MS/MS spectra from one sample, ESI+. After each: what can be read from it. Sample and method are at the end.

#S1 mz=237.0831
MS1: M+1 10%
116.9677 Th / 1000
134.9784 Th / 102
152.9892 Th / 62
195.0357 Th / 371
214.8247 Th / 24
Likely calcium adduct ion: CaC8H21O3S+. Elutes at 142 s.

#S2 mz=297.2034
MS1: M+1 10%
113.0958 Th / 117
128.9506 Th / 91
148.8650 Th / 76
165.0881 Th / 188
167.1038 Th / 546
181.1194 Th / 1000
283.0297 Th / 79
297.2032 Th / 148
Tentative formulas, best first: C15H30NaO4+ (score 0.10, explains 75%). Elutes at 138 s.

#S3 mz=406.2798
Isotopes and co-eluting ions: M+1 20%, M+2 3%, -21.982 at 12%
55.0861 Th / 181
94.9260 Th / 203
129.0181 Th / 739 "C5H5O4+"
185.0807 Th / 1000 "C9H13O4+"
295.0912 Th / 228
336.0459 Th / 214
C20H40NO7+; most likely C20H36O7 as [M+NH4]+. No structure assigned. Likely class: Carboxylic acids and derivatives. A better scan would help confirm this. Elutes at 121 s.
Possible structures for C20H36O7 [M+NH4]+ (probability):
0.25 CCCCCCOC(=O)C(O)(CC(=O)OCCCC)CC(=O)OCCCC
0.13 CCCCCCOC(=O)CC(O)(CC(=O)OCCCC)C(=O)OCCCC (in silico)
0.03 tributyl 2-ethoxypropane-1,2,3-tricarboxylate, CCCCOC(=O)CC(CC(=O)OCCCC)(OCC)C(=O)OCCCC
0.59 other

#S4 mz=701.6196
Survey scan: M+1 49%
81.0696 Th / 25
89.0475 Th / 29
95.0855 Th / 33
105.0698 Th / 180 "C8H9+"
117.0698 Th / 106 "C9H9+"
131.0855 Th / 158 "C10H11+"
143.8943 Th / 28
145.1009 Th / 54 "C11H13+"
155.1424 Th / 25
173.1328 Th / 40
187.1481 Th / 36
201.1645 Th / 30
223.2241 Th / 23
300.2297 Th / 25
355.2985 Th / 126 "C25H39O+"
367.3010 Th / 50 "C26H39O+"
383.2374 Th / 31
384.2754 Th / 49
384.3253 Th / 1000 "C26H42NO+"
401.3521 Th / 429 "C26H45N2O+"
521.6398 Th / 27
665.5899 Th / 85
[M+H]+ of C44H80N2O4; a weak lead is CCCCCCC(O)CCCCCCCCCCC(=O)NCc1cccc(CNC(=O)CCCCCCCCCCC(O)CCCCCC)c1 or something close to it. Elutes at 138 s.
Possible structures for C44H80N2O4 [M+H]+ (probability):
0.53 CCCCCCC(O)CCCCCCCCCCC(=O)NCc1cccc(CNC(=O)CCCCCCCCCCC(O)CCCCCC)c1
0.47 other

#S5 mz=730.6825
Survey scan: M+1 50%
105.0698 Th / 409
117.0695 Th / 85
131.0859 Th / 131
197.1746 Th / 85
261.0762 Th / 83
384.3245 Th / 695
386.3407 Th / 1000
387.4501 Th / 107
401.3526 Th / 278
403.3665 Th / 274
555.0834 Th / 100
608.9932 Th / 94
Fragments with one fitting formula: 131.0859 C10H11+, 117.0695 C9H9+, 105.0698 C8H9+. Elutes at 128 s.

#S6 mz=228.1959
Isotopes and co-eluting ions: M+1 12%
55.0544 Th / 151 "C4H7+ (C9H19NO2 lost)"
67.0542 Th / 543 "C5H7+ (C8H19NO2 lost)"
69.0695 Th / 115 "C5H9+ (C8H17NO2 lost)"
71.0491 Th / 199 "C4H7O+ (C9H19NO lost)"
81.0697 Th / 1000 "C6H9+ (C7H17NO2 lost)"
83.0855 Th / 250 "C6H11+ (C7H15NO2 lost)"
85.0647 Th / 441 "C5H9O+ (C8H17NO lost)"
91.0535 Th / 122 "C7H7+ (C6H19NO2 lost)"
95.0855 Th / 472 "C7H11+ (C6H15NO2 lost)"
97.1012 Th / 165 "C7H13+ (C6H13NO2 lost)"
107.0855 Th / 165 "C8H11+ (C5H15NO2 lost)"
109.1011 Th / 472 "C8H13+ (C5H13NO2 lost)"
123.1165 Th / 491 "C9H15+ (C4H11NO2 lost)"
133.1010 Th / 425 "C10H13+ (C3H13NO2 lost)"
151.1116 Th / 263 "C10H15O+ (C3H11NO lost)"
163.9645 Th / 205
165.8889 Th / 124
169.1223 Th / 309 "C10H17O2+ (C3H9N lost)"
175.1474 Th / 309 "C13H19+ (2 H2O + NH3 lost)"
186.1488 Th / 240 "C10H20NO2+ (C3H6 lost)"
187.1324 Th / 903
225.2201 Th / 117
C13H26NO2+; most likely C13H25NO2 as [M+H]+. No structure assigned. Elutes at 127 s.
Possible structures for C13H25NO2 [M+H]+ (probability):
0.05 12-oxotridecanamide, CC(=O)CCCCCCCCCCC(N)=O
0.03 CC(=O)CCCCCCCC(=O)NC(C)C (in silico)
0.03 CCCNC(=O)CCCCCCCC(C)=O (in silico)
0.89 other

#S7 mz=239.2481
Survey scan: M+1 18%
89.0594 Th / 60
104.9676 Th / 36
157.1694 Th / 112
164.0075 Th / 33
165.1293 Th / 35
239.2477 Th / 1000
Best ion formula, uncertain: C15H31N2+. A better scan would help confirm this. Elutes at 123 s.

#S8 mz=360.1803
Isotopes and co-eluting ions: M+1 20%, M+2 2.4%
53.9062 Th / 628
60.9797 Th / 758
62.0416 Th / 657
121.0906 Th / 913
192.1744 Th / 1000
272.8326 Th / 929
Best ion formula, uncertain: C20H26NO5+. A better scan would help confirm this. Some main peaks are unassigned, so the spectrum may be mixed. Elutes at 119 s.

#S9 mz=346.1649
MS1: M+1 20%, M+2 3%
120.9846 Th / 304
149.0595 Th / 1000 "C9H9O2+ (C10H15NO3 lost)"
184.8380 Th / 277
211.2040 Th / 345
Best ion formula, uncertain: C19H24NO5+. Elutes at 120 s.

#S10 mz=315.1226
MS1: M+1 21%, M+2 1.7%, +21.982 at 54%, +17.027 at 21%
105.0334 Th / 154 "C7H5O+"
121.1017 Th / 10
149.0595 Th / 1000 "C9H9O2+ (C9H10O3 lost)"
[M+H]+ of C18H18O5; best candidate, uncertain: Diethylene glycol dibenzoate, O=C(OCCOCCOC(=O)c1ccccc1)c1ccccc1. Elutes at 127 s.
Possible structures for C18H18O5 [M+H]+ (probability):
0.67 Diethylene glycol dibenzoate, O=C(OCCOCCOC(=O)c1ccccc1)c1ccccc1
0.33 other

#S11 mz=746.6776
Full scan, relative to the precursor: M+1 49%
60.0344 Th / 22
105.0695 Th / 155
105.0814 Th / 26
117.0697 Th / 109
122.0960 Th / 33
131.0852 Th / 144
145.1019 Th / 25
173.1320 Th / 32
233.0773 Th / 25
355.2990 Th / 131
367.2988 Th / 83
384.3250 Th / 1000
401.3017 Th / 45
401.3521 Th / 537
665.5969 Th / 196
Fragments with one fitting formula: 131.0852 C10H11+, 117.0697 C9H9+, 105.0695 C8H9+. Elutes at 137 s.

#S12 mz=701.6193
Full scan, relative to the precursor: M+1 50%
69.0698 Th / 18
79.0250 Th / 12
81.0698 Th / 21
95.0857 Th / 20
105.0698 Th / 170 "C8H9+"
117.0698 Th / 110 "C9H9+"
120.0800 Th / 22
122.0964 Th / 27
131.0852 Th / 129 "C10H11+"
143.0856 Th / 22
145.1012 Th / 80 "C11H13+"
173.1327 Th / 19
203.7982 Th / 17
214.7617 Th / 16
215.1797 Th / 21
266.2722 Th / 16
286.2153 Th / 21
355.2995 Th / 132 "C25H39O+"
367.2987 Th / 40 "C26H39O+"
384.3253 Th / 1000 "C26H42NO+"
401.3518 Th / 491 "C26H45N2O+"
665.5963 Th / 61 "C44H77N2O2+ (2 H2O lost)"
[M+H]+ of C44H80N2O4; a weak lead is CCCCCCC(O)CCCCCCCCCCC(=O)NCc1cccc(CNC(=O)CCCCCCCCCCC(O)CCCCCC)c1 or something close to it. Elutes at 132 s.
Possible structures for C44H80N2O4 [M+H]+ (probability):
0.54 CCCCCCC(O)CCCCCCCCCCC(=O)NCc1cccc(CNC(=O)CCCCCCCCCCC(O)CCCCCC)c1
0.46 other

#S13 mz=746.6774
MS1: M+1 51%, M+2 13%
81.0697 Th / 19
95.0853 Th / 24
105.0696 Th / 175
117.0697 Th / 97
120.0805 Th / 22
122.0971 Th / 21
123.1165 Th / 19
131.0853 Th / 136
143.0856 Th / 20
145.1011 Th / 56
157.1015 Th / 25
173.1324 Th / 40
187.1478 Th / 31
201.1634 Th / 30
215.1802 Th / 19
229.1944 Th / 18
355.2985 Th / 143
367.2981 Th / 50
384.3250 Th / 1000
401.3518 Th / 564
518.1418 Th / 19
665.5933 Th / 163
Fragments with one fitting formula: 145.1011 C11H13+, 131.0853 C10H11+, 117.0697 C9H9+, 105.0696 C8H9+. Tentative formulas, best first: C46H88N3O4+ (score 0.09, explains 100%). Elutes at 131 s.

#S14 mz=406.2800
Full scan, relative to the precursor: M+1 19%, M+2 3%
64.0077 Th / 122
109.9797 Th / 128
129.0175 Th / 815 "C5H5O4+"
185.0806 Th / 1000 "C9H13O4+"
224.1297 Th / 180
271.9361 Th / 141
274.7744 Th / 139
309.0644 Th / 138
383.2532 Th / 146
C20H40NO7+; most likely C20H36O7 as [M+NH4]+. No structure assigned. A better scan would help confirm this. Elutes at 127 s.
Possible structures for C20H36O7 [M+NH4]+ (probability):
0.25 CCCCCCOC(=O)C(O)(CC(=O)OCCCC)CC(=O)OCCCC
0.13 CCCCCCOC(=O)CC(O)(CC(=O)OCCCC)C(=O)OCCCC (in silico)
0.03 tributyl 2-ethoxypropane-1,2,3-tricarboxylate, CCCCOC(=O)CC(CC(=O)OCCCC)(OCC)C(=O)OCCCC
0.59 other

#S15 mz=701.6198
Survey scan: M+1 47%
91.0543 Th / 26
95.0854 Th / 33
105.0697 Th / 214 "C8H9+"
117.0694 Th / 124 "C9H9+"
122.0959 Th / 22
131.0853 Th / 154 "C10H11+"
143.0855 Th / 38
145.1010 Th / 65 "C11H13+"
159.1166 Th / 21
159.8366 Th / 21
170.1537 Th / 18
173.1317 Th / 22
187.1475 Th / 45 "C14H19+"
201.1633 Th / 29
215.1797 Th / 29
226.9004 Th / 19
337.2881 Th / 27
355.2974 Th / 140
367.2993 Th / 50 "C26H39O+"
384.3252 Th / 1000 "C26H42NO+"
401.3517 Th / 405 "C26H45N2O+"
665.5963 Th / 86 "C44H77N2O2+ (2 H2O lost)"
[M+H]+ of C44H80N2O4; a weak lead is CCCCCCC(O)CCCCCCCCCCC(=O)NCc1cccc(CNC(=O)CCCCCCCCCCC(O)CCCCCC)c1 or something close to it. Likely class: Fatty Acyls. Elutes at 119 s.
Possible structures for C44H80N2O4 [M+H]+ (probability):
0.54 CCCCCCC(O)CCCCCCCCCCC(=O)NCc1cccc(CNC(=O)CCCCCCCCCCC(O)CCCCCC)c1
0.46 other

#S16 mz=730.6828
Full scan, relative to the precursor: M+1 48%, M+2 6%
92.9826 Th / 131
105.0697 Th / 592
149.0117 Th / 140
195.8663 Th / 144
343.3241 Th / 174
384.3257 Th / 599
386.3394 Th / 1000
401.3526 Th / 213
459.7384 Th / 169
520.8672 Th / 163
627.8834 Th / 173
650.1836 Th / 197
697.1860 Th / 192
Fragments with one fitting formula: 105.0697 C8H9+. Tentative formulas, best first: C44H93NO4P+ (score 0.20, explains 51%). Elutes at 122 s.

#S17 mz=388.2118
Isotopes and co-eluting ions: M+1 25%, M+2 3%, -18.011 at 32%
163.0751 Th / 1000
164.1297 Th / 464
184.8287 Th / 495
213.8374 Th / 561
Best ion formula, uncertain: C22H30NO5+. Elutes at 134 s.

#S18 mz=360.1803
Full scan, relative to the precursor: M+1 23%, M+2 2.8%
54.9649 Th / 798
94.0779 Th / 916
128.8518 Th / 941
174.0770 Th / 1000 "C7H12NO4+ (C13H14O lost)"
189.1270 Th / 836 "C13H17O+ (C7H9NO4 lost)"
Best ion formula, uncertain: C20H26NO5+. A better scan would help confirm this. Elutes at 131 s.

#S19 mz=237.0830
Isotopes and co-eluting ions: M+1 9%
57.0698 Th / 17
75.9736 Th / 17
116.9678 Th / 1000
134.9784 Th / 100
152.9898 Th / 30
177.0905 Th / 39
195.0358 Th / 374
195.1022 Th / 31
Likely calcium adduct ion: CaC8H21O3S+. Elutes at 135 s.

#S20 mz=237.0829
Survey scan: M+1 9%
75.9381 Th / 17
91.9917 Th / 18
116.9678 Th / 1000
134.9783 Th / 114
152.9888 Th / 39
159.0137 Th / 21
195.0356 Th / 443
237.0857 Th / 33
Likely calcium adduct ion: CaC8H21O3S+. Elutes at 123 s.

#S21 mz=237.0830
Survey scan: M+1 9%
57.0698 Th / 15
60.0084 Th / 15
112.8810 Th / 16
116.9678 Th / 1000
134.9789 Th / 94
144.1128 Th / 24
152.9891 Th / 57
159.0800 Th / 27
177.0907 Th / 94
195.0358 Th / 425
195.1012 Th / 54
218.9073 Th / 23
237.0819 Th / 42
Likely calcium adduct ion: CaC8H21O3S+. Elutes at 129 s.

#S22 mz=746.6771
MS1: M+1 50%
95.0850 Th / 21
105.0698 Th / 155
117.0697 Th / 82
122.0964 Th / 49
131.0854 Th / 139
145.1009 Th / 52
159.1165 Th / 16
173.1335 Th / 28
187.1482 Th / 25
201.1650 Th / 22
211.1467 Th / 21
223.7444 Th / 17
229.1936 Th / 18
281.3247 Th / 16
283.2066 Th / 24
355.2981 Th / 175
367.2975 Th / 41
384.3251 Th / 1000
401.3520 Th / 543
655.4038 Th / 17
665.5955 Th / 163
Fragments with one fitting formula: 145.1009 C11H13+, 131.0854 C10H11+, 117.0697 C9H9+, 105.0698 C8H9+. Tentative formulas, best first: C44H93NO5P+ (score 0.18, explains 93%). Elutes at 124 s.

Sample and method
Organism or sample type: Homo sapiens
Mass spectrometer: Thermo Q Exactive Orbitrap
Time: 24 hours
Material: lung cancer cells
Genotype: wild type
Strain: A549
Method: reversed phase C30, positive mode
Treatment: 13C3 serine tracer
Data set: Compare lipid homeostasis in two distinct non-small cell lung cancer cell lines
